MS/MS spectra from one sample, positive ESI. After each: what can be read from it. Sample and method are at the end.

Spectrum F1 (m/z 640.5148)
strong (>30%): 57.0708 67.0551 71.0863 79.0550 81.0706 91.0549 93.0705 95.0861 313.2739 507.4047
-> Ion C37H70NO7+, likely [M+NH4]+ of C37H66O7; structure open. Energy setting: 27.5.
Peak formulas, by exact mass: 57.0708 C4H9+; 67.0551 C5H7+; 71.0863 C5H11+; 79.0550 C6H7+; 81.0706 C6H9+; 91.0549 C7H7+; 93.0705 C7H9+; 95.0861 C7H11+; 313.2739 C19H37O3+; 507.4047 C31H55O5+

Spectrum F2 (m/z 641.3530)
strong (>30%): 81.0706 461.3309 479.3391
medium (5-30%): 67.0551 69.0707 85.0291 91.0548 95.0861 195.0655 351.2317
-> Ion formula probably C33H53O12+. Energy setting: 27.5.
Peak formulas, by exact mass: 67.0551 C5H7+; 69.0707 C5H9+; 81.0706 C6H9+; 85.0291 C4H5O2+; 91.0548 C7H7+; 95.0861 C7H11+; 195.0655 C10H11O4+; 351.2317 C24H31O2+; 479.3391 C28H47O6+

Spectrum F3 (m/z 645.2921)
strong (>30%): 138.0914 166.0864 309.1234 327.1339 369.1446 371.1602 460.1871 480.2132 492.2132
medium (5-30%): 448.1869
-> [M+H]+ of C35H40N4O8; a weak lead is C=CC1=C(C)C(CC2=NC(=C3c4[nH]c(Cc5[nH]c(C=O)c(C)c5CCO)c(C)c4C(=O)C3C(=O)OC)C(CCC(=O)O)C2C)NC1=O or something close to it. Class: Tetrapyrroles and derivatives. Energy setting: 27.5.
Possible structures for C35H40N4O8 [M+H]+ (probability): C=CC1=C(C)C(CC2=NC(=C3c4[nH]c(Cc5[nH]c(C=O)c(C)c5CCO)c(C)c4C(=O)C3C(=O)OC)C(CCC(=O)O)C2C)NC1=O, p=0.17; something else, p=0.83
Peak formulas, by exact mass: 138.0914 C8H12NO+; 166.0864 C9H12NO2+; 309.1234 C18H17N2O3+; 327.1339 C18H19N2O4+; 369.1446 C20H21N2O5+; 371.1602 C20H23N2O5+; 448.1869 C25H26N3O5+; 460.1871 C26H26N3O5+; 480.2132 C26H30N3O6+; 492.2132 C27H30N3O6+

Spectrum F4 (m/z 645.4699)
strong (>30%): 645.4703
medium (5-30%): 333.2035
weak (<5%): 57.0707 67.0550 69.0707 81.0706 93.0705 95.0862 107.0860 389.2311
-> Ion C37H66NaO7+, likely [M+Na]+ of C37H66O7; structure open. Energy setting: 27.5.
Peak formulas, by exact mass: 57.0707 C4H9+; 67.0550 C5H7+; 69.0707 C5H9+; 81.0706 C6H9+; 93.0705 C7H9+; 95.0862 C7H11+; 107.0860 C8H11+; 333.2035 C18H30NaO4+; 389.2311 C21H34NaO5+; 645.4703 C37H66NaO7+ (precursor)

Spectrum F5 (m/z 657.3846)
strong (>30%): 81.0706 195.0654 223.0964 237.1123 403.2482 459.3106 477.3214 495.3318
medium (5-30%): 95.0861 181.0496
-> Ion formula probably C34H57O12+. Energy setting: 27.5.
Peak formulas, by exact mass: 81.0706 C6H9+; 95.0861 C7H11+; 181.0496 C9H9O4+; 195.0654 C10H11O4+; 223.0964 C12H15O4+; 237.1123 C13H17O4+; 403.2482 C24H35O5+; 459.3106 C28H43O5+; 477.3214 C28H45O6+; 495.3318 C28H47O7+

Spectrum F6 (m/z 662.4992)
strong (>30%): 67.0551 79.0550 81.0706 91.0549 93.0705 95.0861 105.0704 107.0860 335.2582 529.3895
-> Ion formula probably C39H68NO7+. Energy setting: 27.5.
Peak formulas, by exact mass: 67.0551 C5H7+; 79.0550 C6H7+; 81.0706 C6H9+; 91.0549 C7H7+; 93.0705 C7H9+; 95.0861 C7H11+; 105.0704 C8H9+; 107.0860 C8H11+; 335.2582 C21H35O3+; 529.3895 C33H53O5+

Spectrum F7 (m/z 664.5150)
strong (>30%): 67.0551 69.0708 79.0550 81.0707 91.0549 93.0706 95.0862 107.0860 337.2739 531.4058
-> Ion formula probably C39H70NO7+. Energy setting: 27.5.
Peak formulas, by exact mass: 67.0551 C5H7+; 69.0708 C5H9+; 79.0550 C6H7+; 81.0707 C6H9+; 91.0549 C7H7+; 93.0706 C7H9+; 95.0862 C7H11+; 107.0860 C8H11+; 337.2739 C21H37O3+; 531.4058 C33H55O5+

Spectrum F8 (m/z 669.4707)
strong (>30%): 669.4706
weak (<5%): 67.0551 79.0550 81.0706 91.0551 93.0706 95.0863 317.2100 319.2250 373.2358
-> Ion formula probably C39H66NaO7+. The call may need more than this one scan. Energy setting: 27.5.
Peak formulas, by exact mass: 67.0551 C5H7+; 79.0550 C6H7+; 81.0706 C6H9+; 91.0551 C7H7+; 93.0706 C7H9+; 95.0863 C7H11+; 317.2100 C18H30NaO3+; 319.2250 C18H32NaO3+; 373.2358 C21H34NaO4+; 669.4706 C39H66NaO7+ (precursor)

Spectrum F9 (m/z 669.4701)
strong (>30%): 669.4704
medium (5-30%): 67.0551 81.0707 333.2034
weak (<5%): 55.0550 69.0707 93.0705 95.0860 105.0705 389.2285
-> Ion formula probably C39H66NaO7+. Energy setting: 27.5.
Peak formulas, by exact mass: 55.0550 C4H7+; 67.0551 C5H7+; 69.0707 C5H9+; 81.0707 C6H9+; 93.0705 C7H9+; 95.0860 C7H11+; 105.0705 C8H9+; 333.2034 C18H30NaO4+; 669.4704 C39H66NaO7+ (precursor)

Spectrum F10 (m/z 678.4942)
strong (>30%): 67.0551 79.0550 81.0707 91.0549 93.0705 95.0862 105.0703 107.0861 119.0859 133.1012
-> By mass alone: 133.1012 C10H13+, 119.0859 C9H11+, 107.0861 C8H11+, 105.0703 C8H9+, 95.0862 C7H11+, 93.0705 C7H9+, 91.0549 C7H7+. Commonly read as 91.0549 (benzyl or tropylium), though other structures fit. Energy setting: 27.5.

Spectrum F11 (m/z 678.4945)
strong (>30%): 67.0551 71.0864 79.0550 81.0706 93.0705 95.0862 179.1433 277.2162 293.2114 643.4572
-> Precursor loses H2O + NH3 to 643.4572. By mass alone: 93.0705 C7H9+. Energy setting: 27.5.

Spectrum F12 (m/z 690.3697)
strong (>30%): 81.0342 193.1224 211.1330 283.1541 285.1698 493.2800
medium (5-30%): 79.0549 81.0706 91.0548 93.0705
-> Tentatively the lipid MGDG 24:5;O4 (C33H52O14, [M+NH4]+). Energy setting: 27.5.
Peak formulas, by exact mass: 79.0549 C6H7+; 81.0342 C5H5O+; 81.0706 C6H9+; 91.0548 C7H7+; 93.0705 C7H9+; 193.1224 C12H17O2+; 211.1330 C12H19O3+; 283.1541 C15H23O5+; 285.1698 C15H25O5+; 493.2800 C27H41O8+

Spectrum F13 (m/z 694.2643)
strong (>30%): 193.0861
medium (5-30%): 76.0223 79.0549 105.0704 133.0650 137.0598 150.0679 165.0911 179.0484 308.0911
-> By mass alone: 105.0704 C8H9+. Energy setting: 27.5.

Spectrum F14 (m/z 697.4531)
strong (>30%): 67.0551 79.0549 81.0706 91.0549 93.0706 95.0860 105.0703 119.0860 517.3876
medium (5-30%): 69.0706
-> Ion formula probably C38H65O11+. Energy setting: 27.5.
Peak formulas, by exact mass: 67.0551 C5H7+; 69.0706 C5H9+; 79.0549 C6H7+; 81.0706 C6H9+; 91.0549 C7H7+; 93.0706 C7H9+; 95.0860 C7H11+; 105.0703 C8H9+; 119.0860 C9H11+

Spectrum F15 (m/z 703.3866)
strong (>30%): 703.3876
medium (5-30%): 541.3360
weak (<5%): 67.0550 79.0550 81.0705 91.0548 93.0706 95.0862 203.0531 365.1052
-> By mass alone: 91.0548 C7H7+, 81.0705 C6H9+. Energy setting: 27.5.

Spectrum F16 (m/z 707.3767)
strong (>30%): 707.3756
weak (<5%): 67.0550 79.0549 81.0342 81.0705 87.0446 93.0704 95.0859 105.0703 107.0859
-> By mass alone: 107.0859 C8H11+, 105.0703 C8H9+, 95.0859 C7H11+, 93.0704 C7H9+, 87.0446 C4H7O2+, 81.0705 C6H9+. Energy setting: 27.5.

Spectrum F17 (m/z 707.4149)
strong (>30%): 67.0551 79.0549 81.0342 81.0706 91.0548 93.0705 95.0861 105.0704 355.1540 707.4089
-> By mass alone: 105.0704 C8H9+, 95.0861 C7H11+, 93.0705 C7H9+, 91.0548 C7H7+. Commonly read as 91.0548 (benzyl or tropylium), though other structures fit. Energy setting: 27.5.

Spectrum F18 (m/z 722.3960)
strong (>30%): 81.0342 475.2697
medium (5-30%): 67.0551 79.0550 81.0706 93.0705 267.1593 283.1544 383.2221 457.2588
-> Ion formula probably C34H60NO15+. Energy setting: 27.5.
Peak formulas, by exact mass: 67.0551 C5H7+; 79.0550 C6H7+; 81.0342 C5H5O+; 81.0706 C6H9+; 93.0705 C7H9+; 267.1593 C15H23O4+; 283.1544 C15H23O5+; 383.2221 C24H31O4+

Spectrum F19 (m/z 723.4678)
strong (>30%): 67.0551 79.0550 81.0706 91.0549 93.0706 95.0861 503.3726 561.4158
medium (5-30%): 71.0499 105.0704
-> Ion formula probably C40H67O11+. Energy setting: 27.5.
Peak formulas, by exact mass: 67.0551 C5H7+; 71.0499 C4H7O+; 79.0550 C6H7+; 81.0706 C6H9+; 91.0549 C7H7+; 93.0706 C7H9+; 95.0861 C7H11+; 105.0704 C8H9+; 503.3726 C31H51O5+; 561.4158 C34H57O6+

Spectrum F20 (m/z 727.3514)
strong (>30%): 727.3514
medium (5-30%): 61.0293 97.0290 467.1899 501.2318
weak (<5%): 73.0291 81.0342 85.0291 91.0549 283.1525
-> By mass alone: 97.0290 C5H5O2+, 91.0549 C7H7+. Commonly read as 91.0549 (benzyl or tropylium), though other structures fit. Energy setting: 27.5.

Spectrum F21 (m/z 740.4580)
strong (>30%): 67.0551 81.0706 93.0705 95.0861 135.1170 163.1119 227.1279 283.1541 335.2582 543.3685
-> Ion formula probably C39H66NO12+. Energy setting: 27.5.
Peak formulas, by exact mass: 67.0551 C5H7+; 81.0706 C6H9+; 93.0705 C7H9+; 95.0861 C7H11+; 135.1170 C10H15+; 163.1119 C11H15O+; 227.1279 C12H19O4+; 283.1541 C15H23O5+; 335.2582 C21H35O3+; 543.3685 C33H51O6+

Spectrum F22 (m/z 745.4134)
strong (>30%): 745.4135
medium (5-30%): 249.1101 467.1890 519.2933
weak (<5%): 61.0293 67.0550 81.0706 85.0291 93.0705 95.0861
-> Ion C39H62NaO12+, likely [M+Na]+ of C39H62O12; structure open. Energy setting: 27.5.
Peak formulas, by exact mass: 61.0293 C2H5O2+; 67.0550 C5H7+; 81.0706 C6H9+; 85.0291 C4H5O2+; 93.0705 C7H9+; 95.0861 C7H11+; 249.1101 C12H18NaO4+; 467.1890 C21H32NaO10+; 519.2933 C27H44NaO8+; 745.4135 C39H62NaO12+ (precursor)

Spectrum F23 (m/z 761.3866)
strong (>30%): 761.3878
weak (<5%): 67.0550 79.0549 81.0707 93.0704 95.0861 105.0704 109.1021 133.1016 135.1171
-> By mass alone: 135.1171 C10H15+, 133.1016 C10H13+, 105.0704 C8H9+, 95.0861 C7H11+, 93.0704 C7H9+, 79.0549 C6H7+. Energy setting: 27.5.

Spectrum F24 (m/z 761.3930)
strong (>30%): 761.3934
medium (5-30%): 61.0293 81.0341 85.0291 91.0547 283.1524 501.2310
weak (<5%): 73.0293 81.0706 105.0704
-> Ion C35H62NaO16+, likely [M+Na]+ of C35H62O16; structure open. Energy setting: 27.5.
Peak formulas, by exact mass: 61.0293 C2H5O2+; 73.0293 C3H5O2+; 81.0341 C5H5O+; 81.0706 C6H9+; 85.0291 C4H5O2+; 91.0547 C7H7+; 105.0704 C8H9+; 283.1524 C13H24NaO5+; 501.2310 C22H38NaO11+; 761.3934 C35H62NaO16+ (precursor)

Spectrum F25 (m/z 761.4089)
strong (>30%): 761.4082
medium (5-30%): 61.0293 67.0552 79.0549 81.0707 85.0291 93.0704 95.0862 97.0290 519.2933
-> Ion formula probably C39H62NaO13+. Energy setting: 27.5.
Peak formulas, by exact mass: 61.0293 C2H5O2+; 67.0552 C5H7+; 79.0549 C6H7+; 81.0707 C6H9+; 85.0291 C4H5O2+; 93.0704 C7H9+; 95.0862 C7H11+; 97.0290 C5H5O2+; 519.2933 C27H44NaO8+; 761.4082 C39H62NaO13+ (precursor)

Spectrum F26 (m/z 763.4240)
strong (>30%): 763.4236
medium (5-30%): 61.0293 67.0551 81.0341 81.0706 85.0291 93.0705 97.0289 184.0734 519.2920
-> By mass alone: 97.0289 C5H5O2+, 93.0705 C7H9+, 81.0341 C5H5O+. Energy setting: 27.5.

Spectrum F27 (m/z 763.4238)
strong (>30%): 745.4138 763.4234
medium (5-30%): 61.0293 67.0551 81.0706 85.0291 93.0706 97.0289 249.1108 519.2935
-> Precursor loses H2O to 745.4138. By mass alone: 97.0289 C5H5O2+. Energy setting: 27.5.

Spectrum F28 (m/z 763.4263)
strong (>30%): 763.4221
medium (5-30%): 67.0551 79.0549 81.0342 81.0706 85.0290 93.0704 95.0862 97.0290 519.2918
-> By mass alone: 97.0290 C5H5O2+, 95.0862 C7H11+, 93.0704 C7H9+, 85.0290 C4H5O2+. Energy setting: 27.5.

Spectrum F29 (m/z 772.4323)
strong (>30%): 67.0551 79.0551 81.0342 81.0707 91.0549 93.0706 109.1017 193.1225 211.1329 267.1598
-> By mass alone: 109.1017 C8H13+, 91.0549 C7H7+. Commonly read as 91.0549 (benzyl or tropylium), though other structures fit. Energy setting: 27.5.

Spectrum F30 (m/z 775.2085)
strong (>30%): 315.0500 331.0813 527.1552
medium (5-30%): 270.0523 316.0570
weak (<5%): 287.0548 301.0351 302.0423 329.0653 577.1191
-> [M+H]+ of C36H38O19; probably COc1cc(C(O)C(CO)Oc2c(OC)cc(-c3cc(=O)c4c(O)cc(OC5OC(COC(=O)CC(=O)O)C(O)C(O)C5O)cc4o3)cc2OC)ccc1O or a near isomer. Energy setting: 27.5.
Possible structures for C36H38O19 [M+H]+ (probability): COc1cc(C(O)C(CO)Oc2c(OC)cc(-c3cc(=O)c4c(O)cc(OC5OC(COC(=O)CC(=O)O)C(O)C(O)C5O)cc4o3)cc2OC)ccc1O, p=0.37; something else, p=0.63
Peak formulas, by exact mass: 270.0523 C15H10O5+•; 287.0548 C15H11O6+; 315.0500 C16H11O7+; 331.0813 C17H15O7+; 527.1552 C27H27O11+; 577.1191 C26H25O15+

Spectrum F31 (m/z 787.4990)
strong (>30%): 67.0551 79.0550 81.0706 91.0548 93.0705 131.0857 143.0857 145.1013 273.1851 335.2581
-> By mass alone: 145.1013 C11H13+, 143.0857 C11H11+, 131.0857 C10H11+, 93.0705 C7H9+, 91.0548 C7H7+. Commonly read as 91.0548 (benzyl or tropylium), though other structures fit. Energy setting: 27.5.

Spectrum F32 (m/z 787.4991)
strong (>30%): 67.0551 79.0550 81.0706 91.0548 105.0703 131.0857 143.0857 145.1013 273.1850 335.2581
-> By mass alone: 145.1013 C11H13+, 143.0857 C11H11+, 131.0857 C10H11+, 105.0703 C8H9+, 91.0548 C7H7+. Commonly read as 91.0548 (benzyl or tropylium), though other structures fit. Energy setting: 27.5.

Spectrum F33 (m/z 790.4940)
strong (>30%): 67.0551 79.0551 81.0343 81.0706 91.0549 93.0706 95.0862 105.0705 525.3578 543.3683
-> By mass alone: 105.0705 C8H9+. Energy setting: 27.5.

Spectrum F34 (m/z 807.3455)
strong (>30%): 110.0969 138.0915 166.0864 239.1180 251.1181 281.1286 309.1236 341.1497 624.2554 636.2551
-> Ion formula probably C41H51N4O13+. Energy setting: 27.5.
Peak formulas, by exact mass: 110.0969 C7H12N+; 138.0915 C8H12NO+; 166.0864 C9H12NO2+; 239.1180 C15H15N2O+; 251.1181 C16H15N2O+; 281.1286 C17H17N2O2+; 309.1236 C18H17N2O3+; 341.1497 C19H21N2O4+; 624.2554 C32H38N3O10+; 636.2551 C33H38N3O10+

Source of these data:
Species named by the depositors: Phyllostachys edulis
MS platform: Q Exactive
Project: Reference metabolome of Phyllostachys edulis, several tissues, redundant spectra removed
